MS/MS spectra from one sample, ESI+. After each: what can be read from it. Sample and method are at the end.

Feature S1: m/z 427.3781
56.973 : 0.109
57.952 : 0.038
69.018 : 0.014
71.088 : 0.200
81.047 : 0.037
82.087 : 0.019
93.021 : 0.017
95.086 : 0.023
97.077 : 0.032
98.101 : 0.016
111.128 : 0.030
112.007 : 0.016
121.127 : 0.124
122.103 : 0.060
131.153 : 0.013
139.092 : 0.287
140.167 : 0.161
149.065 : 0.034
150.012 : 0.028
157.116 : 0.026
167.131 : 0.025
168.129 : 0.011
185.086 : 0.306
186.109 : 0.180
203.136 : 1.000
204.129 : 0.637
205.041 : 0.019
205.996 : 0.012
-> The ion is C26H51O4+. This scan alone may not settle the call. Some main peaks are unassigned, so the spectrum may be mixed. Elutes at 1773 s.

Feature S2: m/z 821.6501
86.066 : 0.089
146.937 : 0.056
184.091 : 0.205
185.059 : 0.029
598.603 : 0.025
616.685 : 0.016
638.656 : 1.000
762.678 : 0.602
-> C46H91N2NaO6P+; most likely C46H91N2O6P as [M+Na]+. No structure assigned. This scan alone may not settle the call. Elutes at 1773 s.

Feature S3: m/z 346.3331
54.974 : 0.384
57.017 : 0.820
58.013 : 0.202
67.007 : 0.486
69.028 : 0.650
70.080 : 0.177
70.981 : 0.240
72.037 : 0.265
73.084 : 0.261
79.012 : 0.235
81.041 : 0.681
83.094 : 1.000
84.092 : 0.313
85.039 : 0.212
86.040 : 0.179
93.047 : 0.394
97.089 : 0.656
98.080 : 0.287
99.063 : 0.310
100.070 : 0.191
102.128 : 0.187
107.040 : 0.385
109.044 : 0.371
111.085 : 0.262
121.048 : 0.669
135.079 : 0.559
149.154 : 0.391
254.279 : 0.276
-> Unassigned. Elutes at 1773 s.

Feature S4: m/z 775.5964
125.021 : 0.021
147.027 : 0.052
183.776 : 0.052
184.101 : 1.000
185.067 : 0.260 (C4H14N2O4P+)
186.090 : 0.092 (C12H12NO+)
314.333 : 0.046
315.300 : 0.089 (C18H39N2O2+)
570.605 : 0.039
592.608 : 0.101
651.663 : 0.014
716.638 : 0.059
-> Tentatively the lipid PC 34:2 (C42H80NO8P, [M+NH4]+). Elutes at 1773 s.

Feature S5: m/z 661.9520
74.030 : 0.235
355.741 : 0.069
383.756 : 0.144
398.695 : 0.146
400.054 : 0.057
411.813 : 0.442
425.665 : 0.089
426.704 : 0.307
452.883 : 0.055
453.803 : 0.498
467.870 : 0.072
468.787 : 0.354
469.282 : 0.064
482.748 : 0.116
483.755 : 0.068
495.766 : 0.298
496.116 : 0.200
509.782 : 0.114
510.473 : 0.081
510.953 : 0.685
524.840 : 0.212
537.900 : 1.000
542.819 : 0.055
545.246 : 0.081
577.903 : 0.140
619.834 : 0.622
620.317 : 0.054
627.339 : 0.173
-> Reads as inorganic or metal-containing ion. Elutes at 1773 s.

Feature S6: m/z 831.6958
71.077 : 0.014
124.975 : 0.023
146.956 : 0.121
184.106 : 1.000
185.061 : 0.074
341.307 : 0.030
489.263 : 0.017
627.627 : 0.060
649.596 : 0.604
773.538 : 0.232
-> Ion formula probably C47H96N2O7P+. Some main peaks are unassigned, so the spectrum may be mixed. Elutes at 1773 s.

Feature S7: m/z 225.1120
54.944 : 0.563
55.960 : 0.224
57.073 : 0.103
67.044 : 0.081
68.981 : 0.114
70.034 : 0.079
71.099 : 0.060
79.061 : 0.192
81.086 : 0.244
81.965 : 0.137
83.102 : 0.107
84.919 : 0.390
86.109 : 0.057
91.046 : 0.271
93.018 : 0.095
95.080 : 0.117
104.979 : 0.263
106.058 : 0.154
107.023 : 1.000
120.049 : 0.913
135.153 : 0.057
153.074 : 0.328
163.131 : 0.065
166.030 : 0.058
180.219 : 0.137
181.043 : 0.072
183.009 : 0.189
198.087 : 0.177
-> The ion is C12H17O4+. This scan alone may not settle the call. Some main peaks are unassigned, so the spectrum may be mixed. Elutes at 1773 s.

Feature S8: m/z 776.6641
86.076 : 0.063
87.082 : 0.014
125.003 : 0.018
146.893 : 0.095
184.036 : 1.000 (C4H11NO5P+)
185.022 : 0.272
186.054 : 0.187 (C11H8NO2+)
187.085 : 0.021
315.365 : 0.025
316.311 : 0.036
385.228 : 0.035
571.616 : 0.060 (C41H79+)
592.645 : 0.022
593.619 : 0.126
652.600 : 0.031
717.553 : 0.085
-> Ion formula probably C43H91N3O6P+. Elutes at 1773 s.

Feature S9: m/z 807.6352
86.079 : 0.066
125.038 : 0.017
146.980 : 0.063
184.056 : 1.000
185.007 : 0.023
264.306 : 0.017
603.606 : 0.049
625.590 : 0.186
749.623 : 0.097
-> Ion formula probably C45H89N2NaO6P+. This scan alone may not settle the call. Some main peaks are unassigned, so the spectrum may be mixed. Elutes at 1774 s.

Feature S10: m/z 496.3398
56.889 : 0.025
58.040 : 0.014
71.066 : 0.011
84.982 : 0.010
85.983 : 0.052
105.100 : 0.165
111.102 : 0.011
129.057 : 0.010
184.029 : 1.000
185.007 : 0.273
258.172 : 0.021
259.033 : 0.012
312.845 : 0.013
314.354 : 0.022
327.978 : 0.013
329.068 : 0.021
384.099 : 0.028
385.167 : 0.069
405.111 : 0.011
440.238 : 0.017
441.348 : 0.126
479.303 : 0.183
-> The ion is C24H51NO7P+. This scan alone may not settle the call. Elutes at 1774 s.

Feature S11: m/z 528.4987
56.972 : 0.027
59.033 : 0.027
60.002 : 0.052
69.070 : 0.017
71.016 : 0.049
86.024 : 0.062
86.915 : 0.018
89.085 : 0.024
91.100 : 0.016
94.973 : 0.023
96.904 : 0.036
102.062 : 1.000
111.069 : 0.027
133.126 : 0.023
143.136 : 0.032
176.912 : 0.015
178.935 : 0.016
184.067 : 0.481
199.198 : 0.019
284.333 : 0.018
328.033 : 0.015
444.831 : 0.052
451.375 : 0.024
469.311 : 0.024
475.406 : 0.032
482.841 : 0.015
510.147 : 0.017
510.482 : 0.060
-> Ion formula probably C32H66NO4+. Some main peaks are unassigned, so the spectrum may be mixed. Elutes at 1774 s.

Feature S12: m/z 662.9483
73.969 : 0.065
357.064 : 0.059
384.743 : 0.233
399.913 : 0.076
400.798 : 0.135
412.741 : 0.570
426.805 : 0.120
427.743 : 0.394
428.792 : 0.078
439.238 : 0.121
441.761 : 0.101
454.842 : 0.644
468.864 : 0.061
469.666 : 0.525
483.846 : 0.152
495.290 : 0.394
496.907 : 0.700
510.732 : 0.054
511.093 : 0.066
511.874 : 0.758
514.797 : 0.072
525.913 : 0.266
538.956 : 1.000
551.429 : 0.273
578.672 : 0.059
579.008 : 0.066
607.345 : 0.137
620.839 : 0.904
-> Reads as inorganic or metal-containing ion. Elutes at 1774 s.

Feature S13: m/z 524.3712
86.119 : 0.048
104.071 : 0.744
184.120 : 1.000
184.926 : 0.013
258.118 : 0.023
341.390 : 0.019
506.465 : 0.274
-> The ion is C26H55NO7P+. This scan alone may not settle the call. Elutes at 1774 s.

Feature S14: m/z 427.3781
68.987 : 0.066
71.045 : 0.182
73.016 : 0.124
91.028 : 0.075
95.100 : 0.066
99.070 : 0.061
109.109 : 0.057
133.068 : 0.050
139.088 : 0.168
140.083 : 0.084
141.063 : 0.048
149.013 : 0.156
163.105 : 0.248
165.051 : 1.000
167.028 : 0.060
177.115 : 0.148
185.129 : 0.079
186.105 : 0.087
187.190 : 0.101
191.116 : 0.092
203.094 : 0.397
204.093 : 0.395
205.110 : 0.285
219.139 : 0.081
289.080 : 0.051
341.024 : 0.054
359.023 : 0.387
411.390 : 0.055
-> The ion is C26H51O4+. This scan alone may not settle the call. Some main peaks are unassigned, so the spectrum may be mixed. Elutes at 1774 s.

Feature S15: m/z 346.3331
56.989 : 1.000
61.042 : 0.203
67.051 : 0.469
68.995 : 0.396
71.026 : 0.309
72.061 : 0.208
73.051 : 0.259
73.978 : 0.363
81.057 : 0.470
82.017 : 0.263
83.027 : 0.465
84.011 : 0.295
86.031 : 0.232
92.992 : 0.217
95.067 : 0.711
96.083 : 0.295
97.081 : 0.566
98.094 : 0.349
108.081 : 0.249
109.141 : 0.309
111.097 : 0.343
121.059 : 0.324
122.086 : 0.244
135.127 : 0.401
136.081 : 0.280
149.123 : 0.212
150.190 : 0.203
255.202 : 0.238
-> Unknown. Elutes at 1774 s.

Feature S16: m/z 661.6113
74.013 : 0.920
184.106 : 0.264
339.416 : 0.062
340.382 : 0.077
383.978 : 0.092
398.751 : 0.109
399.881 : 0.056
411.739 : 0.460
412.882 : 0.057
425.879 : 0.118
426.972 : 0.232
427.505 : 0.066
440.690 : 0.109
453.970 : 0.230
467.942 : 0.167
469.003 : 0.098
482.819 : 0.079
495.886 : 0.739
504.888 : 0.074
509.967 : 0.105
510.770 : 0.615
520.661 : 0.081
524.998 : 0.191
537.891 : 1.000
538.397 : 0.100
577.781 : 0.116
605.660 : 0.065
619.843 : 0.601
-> Reads as inorganic or metal-containing ion. Elutes at 1775 s.

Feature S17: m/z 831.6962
86.075 : 0.103
146.938 : 0.097
184.054 : 0.387
185.105 : 0.063 (C5H18N2O3P+)
341.207 : 0.010
628.684 : 0.033
649.532 : 0.042
650.596 : 1.000
773.568 : 0.012
774.599 : 0.426
775.199 : 0.017
-> Tentatively the lipid SM 42:1;O3 (C47H95N2O7P, [M+H]+). Another ion of the same compound would help confirm this. Elutes at 1775 s.

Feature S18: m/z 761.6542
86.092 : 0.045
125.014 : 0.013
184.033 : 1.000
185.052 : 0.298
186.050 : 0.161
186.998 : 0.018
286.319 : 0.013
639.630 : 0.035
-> Ion formula probably C43H90N2O6P+. This scan alone may not settle the call. Some main peaks are unassigned, so the spectrum may be mixed. Elutes at 1775 s.

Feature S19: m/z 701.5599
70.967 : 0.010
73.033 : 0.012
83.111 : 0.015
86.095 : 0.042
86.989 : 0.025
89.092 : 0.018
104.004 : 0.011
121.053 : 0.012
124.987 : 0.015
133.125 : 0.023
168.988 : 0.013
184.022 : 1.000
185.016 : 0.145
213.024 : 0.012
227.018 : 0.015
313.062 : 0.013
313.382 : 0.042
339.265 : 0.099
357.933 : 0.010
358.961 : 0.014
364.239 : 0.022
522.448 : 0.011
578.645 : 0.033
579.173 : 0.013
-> Ion formula probably C39H78N2O6P+. This scan alone may not settle the call. Some main peaks are unassigned, so the spectrum may be mixed. Elutes at 1775 s.

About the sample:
Source: Homo sapiens
Mass spectrometer: Orbitrap Eclipse
Sample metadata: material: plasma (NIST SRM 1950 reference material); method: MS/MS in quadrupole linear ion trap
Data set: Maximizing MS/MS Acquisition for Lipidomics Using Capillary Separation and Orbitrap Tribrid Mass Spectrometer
Tags: lipidomics, nanoLC, tribrid instrument
